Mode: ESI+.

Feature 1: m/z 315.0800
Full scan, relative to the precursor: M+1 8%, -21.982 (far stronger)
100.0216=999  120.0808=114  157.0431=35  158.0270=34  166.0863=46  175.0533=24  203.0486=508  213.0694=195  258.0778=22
Composition C10H16N2NaO8+; not identified further. This scan alone may not settle the call. Some main peaks are unassigned, so the spectrum may be mixed. Retention time: 3.0 min. Energy setting: 35.

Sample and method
Acquired on: Thermo Orbitrap ID-X tribrid
Run type: pooled QC
Sample: chromatography: Reversed phase; Thermo Accucore C18 (100 2.1mm, 2.6um); material: Blood (plasma)
Project: Metabolomics of COVID patients
Repository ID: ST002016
